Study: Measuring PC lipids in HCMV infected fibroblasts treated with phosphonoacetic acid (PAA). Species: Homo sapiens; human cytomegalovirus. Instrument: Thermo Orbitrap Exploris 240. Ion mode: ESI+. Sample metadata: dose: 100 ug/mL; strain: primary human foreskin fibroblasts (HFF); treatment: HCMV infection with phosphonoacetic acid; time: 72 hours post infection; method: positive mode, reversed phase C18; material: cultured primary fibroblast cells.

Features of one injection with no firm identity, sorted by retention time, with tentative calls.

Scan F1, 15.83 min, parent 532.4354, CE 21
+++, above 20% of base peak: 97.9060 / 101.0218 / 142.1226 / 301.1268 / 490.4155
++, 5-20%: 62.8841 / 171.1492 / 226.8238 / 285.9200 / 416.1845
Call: Best ion formula, uncertain: C33H58NO4+. A better scan would help confirm this. Much of the strong signal is not assigned to this ion.

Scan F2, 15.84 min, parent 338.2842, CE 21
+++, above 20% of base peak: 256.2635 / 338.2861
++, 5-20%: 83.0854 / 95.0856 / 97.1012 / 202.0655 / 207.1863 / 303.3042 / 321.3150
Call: No annotation. The spectrum may be mixed.

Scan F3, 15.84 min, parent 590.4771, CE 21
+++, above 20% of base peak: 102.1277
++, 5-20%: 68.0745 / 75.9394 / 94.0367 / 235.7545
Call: Ranked ion formulas (unconfirmed): C36H64NO5+ 0.25. The spectrum may be mixed.

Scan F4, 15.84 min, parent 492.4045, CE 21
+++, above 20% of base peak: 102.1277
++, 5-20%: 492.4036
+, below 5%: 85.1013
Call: Tentatively CCCCCCNC(=O)CCC(C)C1CCC2C3C(O)CC4CC(O)CCC4(C)C3CC(O)C12C (C30H53NO4, [M+H]+). (p = 0.51).
Fragment ions: 492.4036: precursor | 102.1277: C6H16N+
Chance of each structure for C30H53NO4 [M+H]+: CCCCCCNC(=O)CCC(C)C1CCC2C3C(O)CC4CC(O)CCC4(C)C3CC(O)C12C (0.51) | CCCCCCNC(=O)CCC(C)C1CCC2C3C(O)C(O)C4CC(O)CCC4(C)C3CCC12C (in silico) (0.04) | something else (0.45)

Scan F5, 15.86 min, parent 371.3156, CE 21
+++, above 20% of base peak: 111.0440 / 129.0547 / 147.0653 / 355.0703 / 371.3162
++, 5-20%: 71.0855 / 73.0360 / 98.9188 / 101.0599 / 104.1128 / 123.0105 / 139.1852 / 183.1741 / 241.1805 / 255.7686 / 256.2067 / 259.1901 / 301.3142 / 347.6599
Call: [M+H]+ of C22H42O4, probably Di(2-ethylhexyl) adipate, CCCCC(CC)COC(=O)CCCCC(=O)OCC(CC)CCCC. (p = 0.87).
Fragment ions: 371.3162: precursor | 259.1901: C14H27O4+ (piece *OC(=O)CCCCC(=O)OCC(CC)CCCC) | 241.1805: C14H25O3+ (piece *C(=O)CCCCC(=O)OCC(CC)CCCC) | 183.1741: C12H23O+ | 147.0653: C6H11O4+ | 129.0547: C6H9O3+ | 111.0440: C6H7O2+ | 101.0599: C5H9O2+ | 71.0855: C5H11+
Chance of each structure for C22H42O4 [M+H]+: Di(2-ethylhexyl) adipate, CCCCC(CC)COC(=O)CCCCC(=O)OCC(CC)CCCC (0.87) | Dioctyl adipate, CCCCCCCCOC(=O)CCCCC(=O)OCCCCCCCC (0.03) | something else (0.10)

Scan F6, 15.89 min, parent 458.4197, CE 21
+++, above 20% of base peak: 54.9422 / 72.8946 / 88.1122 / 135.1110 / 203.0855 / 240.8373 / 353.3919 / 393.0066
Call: Best ion formula, uncertain: C27H56NO4+. A better scan would help confirm this.

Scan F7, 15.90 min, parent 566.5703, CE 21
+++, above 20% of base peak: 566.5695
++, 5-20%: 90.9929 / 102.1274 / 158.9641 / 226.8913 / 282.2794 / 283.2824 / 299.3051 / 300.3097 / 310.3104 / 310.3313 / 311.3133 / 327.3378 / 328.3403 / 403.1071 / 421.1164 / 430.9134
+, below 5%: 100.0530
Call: Ion formula C36H73N2O2+; adduct and structure open. What was isolated is the M+1 isotope of that ion. The spectrum may be mixed.

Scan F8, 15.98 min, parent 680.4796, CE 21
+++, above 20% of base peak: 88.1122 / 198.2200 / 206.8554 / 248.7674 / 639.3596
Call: Ion formula C42H67NO4P+; adduct and structure open. This ion alone may not settle the call.

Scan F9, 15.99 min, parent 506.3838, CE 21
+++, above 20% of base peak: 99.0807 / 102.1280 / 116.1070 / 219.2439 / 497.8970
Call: Best ion formula, uncertain: C30H52NO5+. (p = 0.81).
Fragment ions: 116.1070: C6H14NO+ | 102.1280: C6H16N+ | 99.0807: C6H11O+

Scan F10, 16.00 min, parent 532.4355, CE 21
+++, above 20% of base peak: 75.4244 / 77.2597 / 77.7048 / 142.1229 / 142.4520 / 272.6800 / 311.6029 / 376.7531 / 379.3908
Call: Best ion formula, uncertain: C33H58NO4+. A better scan would help confirm this. Much of the strong signal is not assigned to this ion.

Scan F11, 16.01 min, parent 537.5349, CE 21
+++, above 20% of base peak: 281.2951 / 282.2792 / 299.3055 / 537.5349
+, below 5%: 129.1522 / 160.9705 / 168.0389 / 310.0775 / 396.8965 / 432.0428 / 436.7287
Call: Likely N-[2-(hexadecanoylamino)ethyl]hexadecanamide, CCCCCCCCCCCCCCCC(=O)NCCNC(=O)CCCCCCCCCCCCCCC or a close isomer (C34H68N2O2, [M+H]+). (p = 0.71).
Fragment ions: 537.5349: precursor | 299.3055: C18H39N2O+ | 282.2792: C18H36NO+ | 281.2951: C18H37N2+
Chance of each structure for C34H68N2O2 [M+H]+: N-[2-(hexadecanoylamino)ethyl]hexadecanamide, CCCCCCCCCCCCCCCC(=O)NCCNC(=O)CCCCCCCCCCCCCCC (0.71) | 2-hexyl-N-[2-(2-hexyldecanoylamino)ethyl]decanamide, CCCCCCCCC(CCCCCC)C(=O)NCCNC(=O)C(CCCCCC)CCCCCCCC (0.04) | something else (0.25)

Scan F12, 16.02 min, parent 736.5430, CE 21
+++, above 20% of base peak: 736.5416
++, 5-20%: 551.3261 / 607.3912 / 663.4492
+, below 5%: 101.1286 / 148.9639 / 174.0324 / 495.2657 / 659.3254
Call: Best ion formula, uncertain: C51H71NNaO+. A better scan would help confirm this.

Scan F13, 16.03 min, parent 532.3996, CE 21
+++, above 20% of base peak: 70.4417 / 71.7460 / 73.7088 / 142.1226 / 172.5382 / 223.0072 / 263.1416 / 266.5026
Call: Best ion formula, uncertain: C32H54NO5+. A better scan would help confirm this. Much of the strong signal is not assigned to this ion. The spectrum may be mixed.

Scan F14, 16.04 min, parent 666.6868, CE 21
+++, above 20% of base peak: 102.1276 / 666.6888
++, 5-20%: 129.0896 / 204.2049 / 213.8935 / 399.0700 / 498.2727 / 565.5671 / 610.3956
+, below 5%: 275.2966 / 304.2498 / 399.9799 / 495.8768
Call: Ranked ion formulas (unconfirmed): C42H88N3O2+ 0.17.

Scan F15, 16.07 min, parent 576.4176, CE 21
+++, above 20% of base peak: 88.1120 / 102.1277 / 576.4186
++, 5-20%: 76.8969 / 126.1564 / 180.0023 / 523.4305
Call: No annotation.

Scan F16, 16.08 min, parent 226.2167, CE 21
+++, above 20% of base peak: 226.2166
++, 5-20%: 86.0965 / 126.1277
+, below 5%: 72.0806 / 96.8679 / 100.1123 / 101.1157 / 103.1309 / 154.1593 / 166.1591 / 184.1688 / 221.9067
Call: Best ion formula, uncertain: C14H28NO+. (p = 0.84).
Fragment ions: 226.2166: precursor | 184.1688: C11H22NO+ (loss of C3H6) | 166.1591: C11H20N+ (loss of C3H8O) | 154.1593: C10H20N+ (loss of C4H8O) | 126.1277: C8H16N+ | 100.1123: C6H14N+ | 86.0965: C5H12N+ | 72.0806: C4H10N+
